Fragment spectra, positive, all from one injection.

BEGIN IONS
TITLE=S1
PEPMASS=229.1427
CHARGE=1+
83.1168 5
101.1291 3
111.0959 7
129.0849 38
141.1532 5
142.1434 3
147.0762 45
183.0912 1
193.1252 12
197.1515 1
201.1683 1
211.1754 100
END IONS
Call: Best ion formula, uncertain: C12H21O4+. This scan alone may not settle the call. Some main peaks are unassigned, so the spectrum may be mixed. tR 7.0 min.

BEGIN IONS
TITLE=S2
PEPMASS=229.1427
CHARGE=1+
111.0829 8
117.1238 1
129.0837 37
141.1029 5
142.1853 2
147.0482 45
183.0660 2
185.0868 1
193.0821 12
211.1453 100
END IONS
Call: Best ion formula, uncertain: C12H21O4+. This scan alone may not settle the call. Some main peaks are unassigned, so the spectrum may be mixed. tR 6.9 min.

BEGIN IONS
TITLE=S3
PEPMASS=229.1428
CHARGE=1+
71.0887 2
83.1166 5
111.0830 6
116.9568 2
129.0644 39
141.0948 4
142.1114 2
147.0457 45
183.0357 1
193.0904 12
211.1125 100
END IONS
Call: Best ion formula, uncertain: C12H21O4+. This scan alone may not settle the call. Some main peaks are unassigned, so the spectrum may be mixed. tR 6.9 min.

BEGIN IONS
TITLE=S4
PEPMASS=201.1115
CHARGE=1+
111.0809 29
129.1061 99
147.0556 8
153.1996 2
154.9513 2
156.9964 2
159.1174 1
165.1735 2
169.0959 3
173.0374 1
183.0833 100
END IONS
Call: Best ion formula, uncertain: C10H17O4+. This scan alone may not settle the call. Some main peaks are unassigned, so the spectrum may be mixed. tR 6.9 min.

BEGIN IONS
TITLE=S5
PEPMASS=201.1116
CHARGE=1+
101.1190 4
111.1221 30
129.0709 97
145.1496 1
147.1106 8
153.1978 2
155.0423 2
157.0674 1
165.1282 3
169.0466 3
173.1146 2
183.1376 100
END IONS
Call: Best ion formula, uncertain: C10H17O4+. This scan alone may not settle the call. Some main peaks are unassigned, so the spectrum may be mixed. tR 7.0 min.

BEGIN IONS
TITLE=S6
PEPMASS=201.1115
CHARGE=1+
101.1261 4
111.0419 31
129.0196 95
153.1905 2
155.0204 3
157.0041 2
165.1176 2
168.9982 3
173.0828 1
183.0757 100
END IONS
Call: Best ion formula, uncertain: C10H17O4+. This scan alone may not settle the call. Some main peaks are unassigned, so the spectrum may be mixed. tR 7.0 min.

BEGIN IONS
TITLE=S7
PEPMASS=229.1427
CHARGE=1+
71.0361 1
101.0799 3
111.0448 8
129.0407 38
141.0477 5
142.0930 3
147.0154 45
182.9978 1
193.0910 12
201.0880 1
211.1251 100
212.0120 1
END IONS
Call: Best ion formula, uncertain: C12H21O4+. This scan alone may not settle the call. Some main peaks are unassigned, so the spectrum may be mixed. tR 6.9 min.

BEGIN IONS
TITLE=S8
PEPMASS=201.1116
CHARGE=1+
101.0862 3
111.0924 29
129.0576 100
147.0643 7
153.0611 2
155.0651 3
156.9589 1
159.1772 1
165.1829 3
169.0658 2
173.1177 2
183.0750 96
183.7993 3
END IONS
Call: Best ion formula, uncertain: C10H17O4+. This scan alone may not settle the call. Some main peaks are unassigned, so the spectrum may be mixed. tR 7.0 min.

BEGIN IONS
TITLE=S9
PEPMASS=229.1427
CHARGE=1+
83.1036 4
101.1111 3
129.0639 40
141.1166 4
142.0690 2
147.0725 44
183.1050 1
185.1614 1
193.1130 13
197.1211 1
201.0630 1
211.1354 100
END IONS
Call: Ion C12H21O4+, likely [M+H]+ of C12H20O4; structure open. tR 7.0 min.

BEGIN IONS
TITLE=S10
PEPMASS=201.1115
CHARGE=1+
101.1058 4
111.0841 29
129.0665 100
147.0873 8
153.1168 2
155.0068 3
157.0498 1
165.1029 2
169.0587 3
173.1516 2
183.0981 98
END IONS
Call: Best ion formula, uncertain: C10H17O4+. This scan alone may not settle the call. Some main peaks are unassigned, so the spectrum may be mixed. tR 7.0 min.

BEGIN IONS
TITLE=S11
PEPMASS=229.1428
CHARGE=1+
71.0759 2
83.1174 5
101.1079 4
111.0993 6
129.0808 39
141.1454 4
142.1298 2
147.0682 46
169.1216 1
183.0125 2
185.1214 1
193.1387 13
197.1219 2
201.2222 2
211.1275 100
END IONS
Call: Best ion formula, uncertain: C12H21O4+. This scan alone may not settle the call. Some main peaks are unassigned, so the spectrum may be mixed. tR 7.0 min.

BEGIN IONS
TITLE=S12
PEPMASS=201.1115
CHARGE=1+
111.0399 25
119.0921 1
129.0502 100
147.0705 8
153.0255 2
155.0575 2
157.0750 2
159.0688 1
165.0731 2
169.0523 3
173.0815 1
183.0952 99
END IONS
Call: Best ion formula, uncertain: C10H17O4+. This scan alone may not settle the call. Some main peaks are unassigned, so the spectrum may be mixed. tR 6.9 min.

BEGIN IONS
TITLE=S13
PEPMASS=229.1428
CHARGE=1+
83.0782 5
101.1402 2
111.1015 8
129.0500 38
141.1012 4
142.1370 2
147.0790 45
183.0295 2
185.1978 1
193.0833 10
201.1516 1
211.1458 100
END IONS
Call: Best ion formula, uncertain: C12H21O4+. This scan alone may not settle the call. Some main peaks are unassigned, so the spectrum may be mixed. tR 7.0 min.

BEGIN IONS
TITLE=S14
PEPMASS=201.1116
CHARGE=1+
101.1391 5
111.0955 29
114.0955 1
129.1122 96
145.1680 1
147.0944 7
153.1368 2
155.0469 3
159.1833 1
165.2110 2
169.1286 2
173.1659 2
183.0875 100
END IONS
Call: Best ion formula, uncertain: C10H17O4+. This scan alone may not settle the call. Some main peaks are unassigned, so the spectrum may be mixed. tR 6.9 min.

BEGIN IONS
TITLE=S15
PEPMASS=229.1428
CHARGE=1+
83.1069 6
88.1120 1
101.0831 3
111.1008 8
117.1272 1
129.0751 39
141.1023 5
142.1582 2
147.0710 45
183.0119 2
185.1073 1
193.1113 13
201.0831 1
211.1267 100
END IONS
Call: Best ion formula, uncertain: C12H21O4+. This scan alone may not settle the call. Some main peaks are unassigned, so the spectrum may be mixed. tR 7.0 min.

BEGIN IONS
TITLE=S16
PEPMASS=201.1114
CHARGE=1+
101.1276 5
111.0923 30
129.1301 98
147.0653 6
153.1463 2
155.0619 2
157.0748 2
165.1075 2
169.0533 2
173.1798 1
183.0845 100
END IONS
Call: Best ion formula, uncertain: C10H17O4+. This scan alone may not settle the call. Some main peaks are unassigned, so the spectrum may be mixed. tR 6.9 min.

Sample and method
Species: Homo sapiens
Instrument: LTQ Orbitrap Velos (Thermo Scientific)
Preparation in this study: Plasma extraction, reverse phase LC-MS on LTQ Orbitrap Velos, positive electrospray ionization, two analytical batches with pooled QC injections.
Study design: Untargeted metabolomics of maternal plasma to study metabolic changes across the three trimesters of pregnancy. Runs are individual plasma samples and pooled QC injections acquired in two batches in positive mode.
Material: maternal plasma
Data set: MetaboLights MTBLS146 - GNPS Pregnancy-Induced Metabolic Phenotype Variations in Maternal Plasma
